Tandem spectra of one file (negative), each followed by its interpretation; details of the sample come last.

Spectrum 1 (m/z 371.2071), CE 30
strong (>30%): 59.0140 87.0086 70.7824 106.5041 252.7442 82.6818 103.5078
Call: Ion formula C19H31O7-; adduct and structure open. Some main peaks are unassigned, so the spectrum may be mixed. The spectrum may be mixed. tR 6.4 min.

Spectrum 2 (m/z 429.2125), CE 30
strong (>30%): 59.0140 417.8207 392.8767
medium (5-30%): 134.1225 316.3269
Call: Ion formula C21H33O9-; adduct and structure open. A better scan would help confirm this. Some main peaks are unassigned, so the spectrum may be mixed. The spectrum may be mixed. tR 6.4 min.

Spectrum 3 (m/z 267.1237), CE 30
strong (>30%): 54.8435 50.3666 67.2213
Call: Ion formula probably C14H19O5-. This ion alone may not settle the call. The spectrum may be mixed. tR 6.4 min.

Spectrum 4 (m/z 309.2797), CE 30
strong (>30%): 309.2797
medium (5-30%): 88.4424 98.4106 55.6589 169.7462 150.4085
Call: Ion formula probably C20H37O2-. A better scan would help confirm this. The spectrum may be mixed. tR 6.4 min.

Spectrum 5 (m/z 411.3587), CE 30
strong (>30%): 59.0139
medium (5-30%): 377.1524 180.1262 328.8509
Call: Ion formula probably C24H47N2O3-. A better scan would help confirm this. Confidence 0.83. The spectrum may be mixed. tR 6.4 min.
Peaks: 59.0139: C2H3O2-; 180.1262: C10H16N2O-•

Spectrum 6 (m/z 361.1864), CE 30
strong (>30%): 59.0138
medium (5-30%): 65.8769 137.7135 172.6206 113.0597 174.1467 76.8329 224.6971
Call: Ion formula C17H29O8-; adduct and structure open. The spectrum may be mixed. tR 6.4 min.

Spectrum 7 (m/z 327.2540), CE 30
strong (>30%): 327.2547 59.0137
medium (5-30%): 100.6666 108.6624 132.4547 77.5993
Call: Ion formula C19H35O4-; adduct and structure open. A better scan would help confirm this. The spectrum may be mixed. tR 6.4 min.

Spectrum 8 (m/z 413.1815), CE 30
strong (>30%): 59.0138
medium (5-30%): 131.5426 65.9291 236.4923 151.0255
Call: Ion formula probably C20H29O9-. Confidence 0.74. The spectrum may be mixed. tR 6.4 min.
Peaks: 59.0138: C2H3O2-; 151.0255: C4H7O6-

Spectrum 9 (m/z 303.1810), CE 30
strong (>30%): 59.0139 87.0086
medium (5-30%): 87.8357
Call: Ion formula probably C15H27O6-. Confidence 0.60. The spectrum may be mixed. tR 6.4 min.
Peaks: 59.0139: C2H3O2-; 87.0086: C3H3O3-

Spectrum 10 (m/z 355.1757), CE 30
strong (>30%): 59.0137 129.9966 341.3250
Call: Ion formula probably C18H27O7-. A better scan would help confirm this. The spectrum may be mixed. tR 6.4 min.

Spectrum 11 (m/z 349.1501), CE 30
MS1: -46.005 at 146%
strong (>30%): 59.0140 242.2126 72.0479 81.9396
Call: Ion formula probably C15H25O9-. Confidence 0.52. tR 6.4 min.
Peaks: 59.0140: C2H3O2-

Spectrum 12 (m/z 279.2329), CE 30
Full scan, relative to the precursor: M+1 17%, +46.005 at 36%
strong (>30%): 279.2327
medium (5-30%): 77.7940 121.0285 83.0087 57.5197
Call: Ion formula probably C18H31O2-. This ion alone may not settle the call. tR 6.4 min.

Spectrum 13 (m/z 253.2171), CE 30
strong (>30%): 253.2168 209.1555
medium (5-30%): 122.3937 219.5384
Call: Ion formula C16H29O2-; adduct and structure open. A better scan would help confirm this. Confidence 0.98. The spectrum may be mixed. tR 6.4 min.
Peaks: 209.1555: C13H21O2- loss of C3H8; 253.2168: precursor

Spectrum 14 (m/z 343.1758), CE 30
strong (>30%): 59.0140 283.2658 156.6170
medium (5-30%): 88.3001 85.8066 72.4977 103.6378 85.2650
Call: Ion formula C17H27O7-; adduct and structure open. A better scan would help confirm this. Some main peaks are unassigned, so the spectrum may be mixed. The spectrum may be mixed. tR 6.4 min.

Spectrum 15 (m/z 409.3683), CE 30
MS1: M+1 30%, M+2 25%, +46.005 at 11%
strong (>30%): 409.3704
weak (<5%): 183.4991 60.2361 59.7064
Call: Ion formula probably C26H49O3-. A better scan would help confirm this. tR 6.4 min.

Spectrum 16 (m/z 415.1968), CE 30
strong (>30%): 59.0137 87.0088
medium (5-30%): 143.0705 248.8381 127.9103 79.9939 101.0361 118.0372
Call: Ion formula probably C20H31O9-. A better scan would help confirm this. Confidence 0.83. The spectrum may be mixed. tR 6.4 min.
Peaks: 59.0137: C2H3O2-; 87.0088: C3H3O3-; 143.0705: C7H11O3-

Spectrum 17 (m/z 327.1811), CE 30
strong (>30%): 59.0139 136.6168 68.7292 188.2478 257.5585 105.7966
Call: Ion formula C17H27O6-; adduct and structure open. A better scan would help confirm this. The spectrum may be mixed. tR 6.4 min.

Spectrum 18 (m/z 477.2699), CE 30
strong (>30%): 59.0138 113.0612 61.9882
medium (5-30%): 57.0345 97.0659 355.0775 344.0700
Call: Ion formula probably C23H41O10-. A better scan would help confirm this. Confidence 0.75. The spectrum may be mixed. tR 6.5 min.
Peaks: 57.0345: C3H5O-; 59.0138: C2H3O2-; 97.0659: C6H9O-; 113.0612: C6H9O2-

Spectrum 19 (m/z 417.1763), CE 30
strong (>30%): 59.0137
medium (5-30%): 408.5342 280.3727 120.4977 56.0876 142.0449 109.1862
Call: Ion formula probably C19H29O10-. Confidence 0.62. The spectrum may be mixed. tR 6.5 min.
Peaks: 59.0137: C2H3O2-

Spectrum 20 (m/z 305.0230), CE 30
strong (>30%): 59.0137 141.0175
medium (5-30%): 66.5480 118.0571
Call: Likely salt cluster ion: C8H12O8Na3-. A better scan would help confirm this. Confidence 0.95. The spectrum may be mixed. tR 6.5 min.

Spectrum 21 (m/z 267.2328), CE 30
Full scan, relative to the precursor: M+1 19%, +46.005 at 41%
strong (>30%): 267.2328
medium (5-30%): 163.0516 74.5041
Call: Ion formula C17H31O2-; adduct and structure open. A better scan would help confirm this. tR 6.5 min.

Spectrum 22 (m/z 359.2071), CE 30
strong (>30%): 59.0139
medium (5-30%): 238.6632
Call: Ion formula C18H31O7-; adduct and structure open. A better scan would help confirm this. Confidence 0.95. The spectrum may be mixed. tR 6.5 min.
Peaks: 59.0139: C2H3O2-

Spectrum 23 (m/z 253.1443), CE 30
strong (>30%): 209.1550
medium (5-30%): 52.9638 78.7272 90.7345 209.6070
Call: Ion C14H21O4-, likely [M-H]- of C14H22O4; structure open. A better scan would help confirm this. Confidence 0.71. The spectrum may be mixed. tR 6.5 min.
Peaks: 209.1550: C13H21O2- loss of CO2
Ranked candidates for C14H22O4 [M-H]-: C=C1C(=O)OC(CCCCCCCC)C1C(=O)O (23%); 4-methyl-2-octyl-5-oxo-2H-furan-3-carboxylic acid, CCCCCCCCC1OC(=O)C(C)=C1C(=O)O (4%); not listed (73%)

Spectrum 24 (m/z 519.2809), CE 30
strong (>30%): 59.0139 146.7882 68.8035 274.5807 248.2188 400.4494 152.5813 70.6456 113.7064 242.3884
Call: Ion formula probably C25H43O11-. This ion alone may not settle the call. Some main peaks are unassigned, so the spectrum may be mixed. The spectrum may be mixed. tR 6.5 min.

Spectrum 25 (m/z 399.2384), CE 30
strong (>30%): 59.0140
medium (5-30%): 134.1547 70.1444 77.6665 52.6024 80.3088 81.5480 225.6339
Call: Ion formula C21H35O7-; adduct and structure open. A better scan would help confirm this. Some main peaks are unassigned, so the spectrum may be mixed. The spectrum may be mixed. tR 6.5 min.

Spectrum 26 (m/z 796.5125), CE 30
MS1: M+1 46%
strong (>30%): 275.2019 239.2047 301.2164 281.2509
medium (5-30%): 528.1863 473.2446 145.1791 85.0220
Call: Ion formula probably C43H75NO10P-. A better scan would help confirm this. tR 6.5 min.

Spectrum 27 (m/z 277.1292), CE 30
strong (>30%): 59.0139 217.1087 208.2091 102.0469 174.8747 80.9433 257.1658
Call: Ion formula C12H21O7-; adduct and structure open. A better scan would help confirm this. Confidence 0.92. The spectrum may be mixed. tR 6.5 min.
Peaks: 59.0139: C2H3O2-; 102.0469: C8H6-•; 217.1087: C10H17O5- loss of C2H4O2

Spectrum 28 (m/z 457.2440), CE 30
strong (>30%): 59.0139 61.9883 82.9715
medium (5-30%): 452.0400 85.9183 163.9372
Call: Ion formula probably C23H37O9-. A better scan would help confirm this. Some main peaks are unassigned, so the spectrum may be mixed. The spectrum may be mixed. tR 6.5 min.

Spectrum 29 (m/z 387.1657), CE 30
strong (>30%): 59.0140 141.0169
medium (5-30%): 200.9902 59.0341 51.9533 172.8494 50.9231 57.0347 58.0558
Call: Ion formula C18H27O9-; adduct and structure open. A better scan would help confirm this. Some main peaks are unassigned, so the spectrum may be mixed. The spectrum may be mixed. tR 6.5 min.

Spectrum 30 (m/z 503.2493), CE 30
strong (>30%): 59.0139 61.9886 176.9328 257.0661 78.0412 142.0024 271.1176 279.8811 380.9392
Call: Ion formula probably C24H39O11-. This ion alone may not settle the call. Some main peaks are unassigned, so the spectrum may be mixed. The spectrum may be mixed. tR 6.5 min.

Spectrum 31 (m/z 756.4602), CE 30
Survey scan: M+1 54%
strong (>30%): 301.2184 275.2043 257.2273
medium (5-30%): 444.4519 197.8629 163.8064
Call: A weak lead: PE 38:9, C43H68NO8P, [M-H]-. A better scan would help confirm this. Confidence 0.67. tR 6.5 min.
Peaks: 257.2273: C19H29-

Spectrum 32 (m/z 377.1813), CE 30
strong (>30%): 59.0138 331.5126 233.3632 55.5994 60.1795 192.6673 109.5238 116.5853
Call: Ion formula probably C17H29O9-. A better scan would help confirm this. Some main peaks are unassigned, so the spectrum may be mixed. The spectrum may be mixed. tR 6.5 min.

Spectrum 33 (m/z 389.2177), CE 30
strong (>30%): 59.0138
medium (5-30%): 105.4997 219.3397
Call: Ion formula C19H33O8-; adduct and structure open. A better scan would help confirm this. Confidence 0.93. The spectrum may be mixed. tR 6.5 min.
Peaks: 59.0138: C2H3O2-

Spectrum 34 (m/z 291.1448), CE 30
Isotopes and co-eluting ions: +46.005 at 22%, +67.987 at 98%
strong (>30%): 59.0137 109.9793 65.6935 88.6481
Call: Ion formula C13H23O7-; adduct and structure open. This ion alone may not settle the call. Some main peaks are unassigned, so the spectrum may be mixed. tR 6.5 min.

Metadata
Species: Caenorhabditis elegans
MS platform: Thermo Orbitrap ID-X Tribrid
Sample: genotype: osm-8(dr170) mutant; material: whole worms (day 1 adults); time: day 1 adult; method: negative mode lipidomics, C18; medium: NGM plates with OP50, 51 mM NaCl; chromatography: Reversed phase; Thermo Accucore Vanquish C18+ UHPLC (100 x 2.1mm, 1.5um)
Dataset: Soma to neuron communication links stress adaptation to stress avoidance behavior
